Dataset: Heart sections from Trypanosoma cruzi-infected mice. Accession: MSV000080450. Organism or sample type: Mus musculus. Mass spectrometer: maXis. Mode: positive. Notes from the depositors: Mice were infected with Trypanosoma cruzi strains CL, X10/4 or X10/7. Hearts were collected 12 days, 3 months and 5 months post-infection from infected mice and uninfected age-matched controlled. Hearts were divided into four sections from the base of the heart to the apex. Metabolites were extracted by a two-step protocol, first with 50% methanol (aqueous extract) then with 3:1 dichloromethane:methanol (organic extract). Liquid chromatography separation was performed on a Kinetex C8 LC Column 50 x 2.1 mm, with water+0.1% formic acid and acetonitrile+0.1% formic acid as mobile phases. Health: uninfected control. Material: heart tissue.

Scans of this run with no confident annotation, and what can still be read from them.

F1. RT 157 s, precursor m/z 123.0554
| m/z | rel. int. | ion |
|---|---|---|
| 123.055 | 100 | C6H7N2O+ precursor |
| 80.049 | 90 | C5H6N+ loss of HNCO |
| 78.033 | 16 | C5H4N+ loss of CH3NO |
| 96.039 | 12 |  |
| 105.046 | 5 |  |
| 81.052 | 4 |  |
-> Likely Nicotinamide, NC(=O)c1cccnc1 (C6H6N2O, [M+H]+). Likely class: Pyridines and derivatives.
Structure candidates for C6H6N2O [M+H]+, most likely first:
87% Nicotinamide, NC(=O)c1cccnc1
13% other

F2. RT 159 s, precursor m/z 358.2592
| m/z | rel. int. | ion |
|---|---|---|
| 85.028 | 100 | C4H5O2+ |
| 358.258 | 21 | C19H36NO5+ precursor |
| 95.086 | 14 | C7H11+ |
| 81.068 | 13 |  |
| 233.092 | 5 |  |
| 144.105 | 4 |  |
| 93.071 | 4 |  |
-> Ion formula probably C19H36NO5+. A better scan would help confirm this.

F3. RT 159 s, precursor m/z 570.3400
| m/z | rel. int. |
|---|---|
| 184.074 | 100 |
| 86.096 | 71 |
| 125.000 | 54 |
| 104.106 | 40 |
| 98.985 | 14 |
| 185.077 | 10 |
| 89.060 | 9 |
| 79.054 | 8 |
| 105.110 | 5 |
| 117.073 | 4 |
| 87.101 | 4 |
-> Small ions: 104.106 C5H14NO+, 89.060 C4H9O2+, 86.096 C5H12N+, 79.054 C6H7+. No confident formula. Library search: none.

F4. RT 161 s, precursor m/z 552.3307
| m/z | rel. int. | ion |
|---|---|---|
| 184.074 | 100 | C5H15NO4P+ |
| 86.097 | 60 | C5H12N+ |
| 124.999 | 51 | C2H6O4P+ |
| 104.107 | 29 | C5H14NO+ |
| 552.329 | 17 | C26H51NO9P+ precursor |
| 534.323 | 10 |  |
| 89.061 | 8 |  |
| 185.079 | 6 |  |
| 98.984 | 6 | H4O4P+ |
| 87.099 | 5 |  |
| 550.309 | 5 |  |
-> Tentatively the lipid PC 18:1;O (C26H50NO9P, [M+H]+).

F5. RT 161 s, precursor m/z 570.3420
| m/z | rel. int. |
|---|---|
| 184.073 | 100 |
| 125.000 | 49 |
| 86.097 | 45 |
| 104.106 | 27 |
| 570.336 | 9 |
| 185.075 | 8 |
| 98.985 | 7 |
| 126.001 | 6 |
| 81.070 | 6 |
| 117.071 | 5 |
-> Small ions: 104.106 C5H14NO+, 86.097 C5H12N+, 81.070 C6H9+. No confident formula. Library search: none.

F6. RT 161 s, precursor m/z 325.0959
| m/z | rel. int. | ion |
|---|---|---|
| 108.044 | 100 | C6H6NO+ |
| 142.062 | 69 | C5H8N3O2+ |
| 81.070 | 56 | C6H9+ |
| 92.050 | 36 | C6H6N+ |
| 156.013 | 36 |  |
| 109.049 | 28 |  |
| 325.096 | 26 | C13H17N4O4S+ precursor |
| 105.070 | 23 | C8H9+ |
| 170.093 | 23 | C7H12N3O2+ |
| 131.088 | 22 |  |
| 164.042 | 21 |  |
| 119.089 | 19 |  |
| 115.053 | 17 |  |
| 309.150 | 17 |  |
| 100.986 | 16 | C3HO4+ |
| 81.032 | 16 | C3H3N3+• |
| 120.058 | 15 | C3H10N3S+ |
| 219.177 | 14 |  |
-> Ion C13H17N4O4S+, likely [M+H]+ of C13H16N4O4S; structure open. A better scan would help confirm this.
Structure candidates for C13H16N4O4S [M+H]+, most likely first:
16% CCOc1ncnc(NS(=O)(=O)c2ccc(N)cc2)c1OC
7% CCOc1cc(NS(=O)(=O)c2ccc(N)cc2)nc(OC)n1 (in silico)
3% CCOc1nc(NS(=O)(=O)c2ccc(N)cc2)cc(OC)n1 (in silico)
74% other

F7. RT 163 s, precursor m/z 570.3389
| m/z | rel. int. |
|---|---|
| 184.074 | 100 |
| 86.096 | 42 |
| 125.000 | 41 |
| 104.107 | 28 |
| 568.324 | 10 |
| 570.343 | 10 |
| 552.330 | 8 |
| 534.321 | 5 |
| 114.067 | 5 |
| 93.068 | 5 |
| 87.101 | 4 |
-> Small ions: 104.107 C5H14NO+, 86.096 C5H12N+. Ranked ion formulas (unconfirmed): C31H49NNaO7+ (76% of fragment height). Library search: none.

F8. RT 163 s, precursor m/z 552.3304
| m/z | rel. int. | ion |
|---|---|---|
| 184.074 | 100 | C5H15NO4P+ |
| 86.096 | 55 | C5H12N+ |
| 125.000 | 46 | C2H6O4P+ |
| 104.107 | 30 | C5H14NO+ |
| 185.078 | 6 |  |
| 98.983 | 5 | H4O4P+ |
-> Tentatively the lipid PC 18:1;O (C26H50NO9P, [M+H]+).

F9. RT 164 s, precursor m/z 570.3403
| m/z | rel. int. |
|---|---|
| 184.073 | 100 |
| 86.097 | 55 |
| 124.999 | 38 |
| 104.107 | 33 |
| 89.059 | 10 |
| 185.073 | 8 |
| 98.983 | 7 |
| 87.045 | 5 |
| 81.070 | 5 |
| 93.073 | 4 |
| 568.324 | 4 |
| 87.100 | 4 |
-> Small ions: 104.107 C5H14NO+, 89.059 C4H9O2+, 86.097 C5H12N+, 81.070 C6H9+. No confident formula. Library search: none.

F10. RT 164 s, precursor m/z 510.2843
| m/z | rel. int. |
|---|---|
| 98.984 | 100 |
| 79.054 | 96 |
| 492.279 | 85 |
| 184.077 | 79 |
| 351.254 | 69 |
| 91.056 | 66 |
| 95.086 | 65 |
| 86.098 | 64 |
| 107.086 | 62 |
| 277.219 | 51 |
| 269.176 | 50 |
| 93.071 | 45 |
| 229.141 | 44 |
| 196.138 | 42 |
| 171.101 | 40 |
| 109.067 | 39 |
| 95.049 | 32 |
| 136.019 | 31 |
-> Small ions: 95.086 C7H11+, 79.054 C6H7+. No confident formula. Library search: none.

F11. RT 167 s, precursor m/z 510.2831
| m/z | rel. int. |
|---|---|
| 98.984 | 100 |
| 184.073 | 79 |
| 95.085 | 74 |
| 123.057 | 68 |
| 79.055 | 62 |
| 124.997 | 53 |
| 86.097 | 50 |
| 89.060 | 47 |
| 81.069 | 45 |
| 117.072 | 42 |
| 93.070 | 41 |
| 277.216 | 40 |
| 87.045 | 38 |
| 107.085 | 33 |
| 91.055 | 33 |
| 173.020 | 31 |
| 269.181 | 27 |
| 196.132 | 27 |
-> Small ions: 107.085 C8H11+, 95.085 C7H11+, 93.070 C7H9+, 91.055 C7H7+, 89.060 C4H9O2+, 86.097 C5H12N+, 81.069 C6H9+, 79.055 C6H7+. No confident formula. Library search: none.

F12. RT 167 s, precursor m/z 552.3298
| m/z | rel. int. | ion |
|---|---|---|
| 184.074 | 100 | C5H15NO4P+ |
| 86.096 | 54 | C5H12N+ |
| 125.000 | 47 | C2H6O4P+ |
| 104.107 | 35 | C5H14NO+ |
| 552.330 | 10 | C26H51NO9P+ precursor |
| 98.984 | 7 | H4O4P+ |
| 550.315 | 7 |  |
| 185.076 | 7 |  |
-> Tentatively the lipid PC 18:1;O (C26H50NO9P, [M+H]+).

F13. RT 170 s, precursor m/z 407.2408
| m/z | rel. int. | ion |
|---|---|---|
| 79.053 | 100 | C6H7+ |
| 81.070 | 84 | C6H9+ |
| 105.070 | 79 | C8H9+ |
| 85.030 | 78 |  |
| 107.050 | 69 | C7H7O+ |
| 91.054 | 66 | C7H7+ |
| 129.069 | 60 | C10H9+ |
| 161.095 | 55 | C11H13O+ |
| 143.084 | 49 |  |
| 133.065 | 46 | C9H9O+ |
| 81.032 | 43 |  |
| 119.087 | 39 |  |
| 163.074 | 38 | C8H12NaO2+ |
| 83.048 | 37 | C5H7O+ |
| 153.068 | 37 |  |
| 141.071 | 36 |  |
| 151.076 | 36 |  |
| 159.082 | 35 |  |
-> Tentatively CCCCCC(=O)OC1C=C(CO)C(O)(CO)C2(C)C(O)CCC(C)(C)C12 or a related isomer (C21H36O6, [M+Na]+).
Structure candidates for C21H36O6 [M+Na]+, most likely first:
43% CCCCCC(=O)OC1C=C(CO)C(O)(CO)C2(C)C(O)CCC(C)(C)C12
57% other

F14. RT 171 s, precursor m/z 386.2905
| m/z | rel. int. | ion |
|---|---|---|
| 85.028 | 100 | C4H5O2+ |
| 386.291 | 32 | C21H40NO5+ precursor |
| 95.086 | 12 | C7H11+ |
| 81.070 | 12 | C6H9+ |
| 84.082 | 4 | C5H10N+ |
| 129.077 | 4 |  |
-> Ion formula probably C21H40NO5+. A better scan would help confirm this.

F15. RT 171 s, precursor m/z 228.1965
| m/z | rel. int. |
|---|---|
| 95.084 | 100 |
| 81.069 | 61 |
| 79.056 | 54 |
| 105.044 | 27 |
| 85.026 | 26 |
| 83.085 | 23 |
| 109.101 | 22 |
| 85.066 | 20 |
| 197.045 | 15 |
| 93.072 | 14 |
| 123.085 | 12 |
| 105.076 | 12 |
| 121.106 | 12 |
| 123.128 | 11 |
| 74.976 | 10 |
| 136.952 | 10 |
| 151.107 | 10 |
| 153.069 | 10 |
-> Composition C13H26NO2+; not identified further. A better scan would help confirm this.

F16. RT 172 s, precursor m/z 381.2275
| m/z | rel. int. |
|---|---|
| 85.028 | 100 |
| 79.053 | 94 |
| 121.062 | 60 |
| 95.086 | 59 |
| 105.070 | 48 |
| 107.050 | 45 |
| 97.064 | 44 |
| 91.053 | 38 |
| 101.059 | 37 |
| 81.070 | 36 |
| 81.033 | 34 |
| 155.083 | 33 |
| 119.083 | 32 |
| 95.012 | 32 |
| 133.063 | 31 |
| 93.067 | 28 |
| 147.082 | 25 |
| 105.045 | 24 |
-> Ion C21H33O6+, likely [M+H]+ of C21H32O6; structure open.

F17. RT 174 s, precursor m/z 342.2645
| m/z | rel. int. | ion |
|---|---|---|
| 85.029 | 100 | C4H5O2+ |
| 240.231 | 56 | C15H30NO+ |
| 81.070 | 27 | C6H9+ |
| 93.069 | 26 | C7H9+ |
| 79.056 | 22 |  |
| 114.068 | 20 |  |
| 107.049 | 19 | C7H7O+ |
| 241.233 | 19 |  |
| 151.112 | 18 | C10H15O+ |
| 155.086 | 18 |  |
| 157.102 | 17 |  |
| 144.104 | 15 |  |
| 183.173 | 14 | C12H23O+ |
| 81.034 | 13 | C5H5O+ |
| 97.027 | 12 |  |
| 187.038 | 12 |  |
| 121.062 | 11 |  |
| 135.054 | 11 |  |
-> Ion formula probably C19H36NO4+.

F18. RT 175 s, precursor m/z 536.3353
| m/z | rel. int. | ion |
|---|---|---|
| 184.074 | 100 | C5H15NO4P+ |
| 86.097 | 58 | C5H12N+ |
| 125.000 | 54 | C2H6O4P+ |
| 104.107 | 34 | C5H14NO+ |
| 518.325 | 12 | C26H49NO7P+ loss of H2O |
| 98.984 | 8 | H4O4P+ |
| 185.077 | 7 |  |
| 534.318 | 7 |  |
-> Ion C26H51NO8P+, likely [M+H]+ of C26H50NO8P; structure open.

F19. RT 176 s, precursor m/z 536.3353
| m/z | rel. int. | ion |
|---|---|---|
| 184.073 | 100 | C5H15NO4P+ |
| 86.096 | 53 | C5H12N+ |
| 125.000 | 46 | C2H6O4P+ |
| 104.107 | 31 | C5H14NO+ |
| 534.319 | 9 |  |
| 518.325 | 8 | C26H49NO7P+ loss of H2O |
| 185.077 | 7 |  |
| 98.984 | 5 | H4O4P+ |
| 87.099 | 4 |  |
-> Ion C26H51NO8P+, likely [M+H]+ of C26H50NO8P; structure open.

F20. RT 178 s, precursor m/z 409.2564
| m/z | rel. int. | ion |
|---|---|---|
| 85.029 | 100 | C4H5O2+ |
| 91.052 | 37 |  |
| 79.054 | 36 | C6H7+ |
| 409.258 | 26 | C23H37O6+ precursor |
| 81.070 | 26 | C6H9+ |
| 128.061 | 24 | C10H8+• |
| 407.245 | 21 |  |
| 105.068 | 20 |  |
| 107.050 | 19 | C7H7O+ |
| 121.064 | 18 | C8H9O+ |
| 93.069 | 17 | C7H9+ |
| 81.033 | 16 | C5H5O+ |
| 133.101 | 16 | C10H13+ |
| 85.065 | 15 | C5H9O+ |
| 95.086 | 15 | C7H11+ |
| 133.064 | 15 | C9H9O+ |
| 105.047 | 14 |  |
| 131.049 | 13 | C9H7O+ |
-> Ion formula probably C23H37O6+. A better scan would help confirm this.

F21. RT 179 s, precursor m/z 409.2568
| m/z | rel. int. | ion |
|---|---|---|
| 85.028 | 100 | C4H5O2+ |
| 79.054 | 42 | C6H7+ |
| 81.033 | 32 | C5H5O+ |
| 407.242 | 29 |  |
| 409.259 | 28 | C23H37O6+ precursor |
| 81.069 | 25 | C6H9+ |
| 107.048 | 25 | C7H7O+ |
| 119.084 | 25 |  |
| 121.063 | 24 |  |
| 129.072 | 22 |  |
| 93.069 | 22 | C7H9+ |
| 159.080 | 21 | C11H11O+ |
| 91.055 | 20 | C7H7+ |
| 105.069 | 19 | C8H9+ |
| 117.069 | 19 |  |
| 141.069 | 18 | C11H9+ |
| 131.087 | 15 |  |
| 116.060 | 14 |  |
-> Ion formula probably C23H37O6+. A better scan would help confirm this.

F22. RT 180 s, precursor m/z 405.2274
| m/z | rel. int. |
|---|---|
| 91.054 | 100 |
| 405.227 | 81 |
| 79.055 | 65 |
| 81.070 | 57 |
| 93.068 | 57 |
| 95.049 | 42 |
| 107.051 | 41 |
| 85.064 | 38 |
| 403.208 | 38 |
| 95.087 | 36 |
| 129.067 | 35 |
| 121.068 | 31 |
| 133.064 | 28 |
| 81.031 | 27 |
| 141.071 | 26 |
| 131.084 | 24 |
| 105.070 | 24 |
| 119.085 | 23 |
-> Composition C23H33O6+; not identified further.

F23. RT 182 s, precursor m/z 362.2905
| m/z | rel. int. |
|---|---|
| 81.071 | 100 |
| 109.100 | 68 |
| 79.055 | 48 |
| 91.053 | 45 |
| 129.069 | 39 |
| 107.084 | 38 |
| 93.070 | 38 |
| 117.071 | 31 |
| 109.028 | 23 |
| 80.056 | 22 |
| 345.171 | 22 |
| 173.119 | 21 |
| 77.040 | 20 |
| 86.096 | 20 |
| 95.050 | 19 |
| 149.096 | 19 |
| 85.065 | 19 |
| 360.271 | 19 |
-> Ion formula probably C19H40NO5+. Another ion of the same compound would help confirm this.

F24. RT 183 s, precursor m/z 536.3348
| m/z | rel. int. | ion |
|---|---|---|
| 184.073 | 100 | C5H15NO4P+ |
| 86.096 | 57 | C5H12N+ |
| 125.000 | 47 | C2H6O4P+ |
| 104.107 | 32 | C5H14NO+ |
| 536.334 | 14 | C26H51NO8P+ precursor |
| 98.984 | 9 | H4O4P+ |
| 185.075 | 5 |  |
-> Ion C26H51NO8P+, likely [M+H]+ of C26H50NO8P; structure open. Likely class: Glycerophospholipids.

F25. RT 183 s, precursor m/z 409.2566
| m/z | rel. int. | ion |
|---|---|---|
| 409.256 | 100 | C23H37O6+ precursor |
| 85.028 | 83 | C4H5O2+ |
| 91.054 | 73 | C7H7+ |
| 79.054 | 38 | C6H7+ |
| 81.070 | 32 | C6H9+ |
| 93.070 | 29 | C7H9+ |
| 159.081 | 29 | C11H11O+ |
| 143.084 | 25 |  |
| 95.085 | 24 | C7H11+ |
| 129.072 | 23 |  |
| 105.045 | 21 |  |
| 97.029 | 18 | C5H5O2+ |
| 117.070 | 17 | C9H9+ |
| 123.054 | 17 |  |
| 95.048 | 16 | C6H7O+ |
| 109.101 | 15 | C8H13+ |
| 119.049 | 15 | C8H7O+ |
| 144.100 | 14 |  |
-> Ion formula probably C23H37O6+. A better scan would help confirm this.
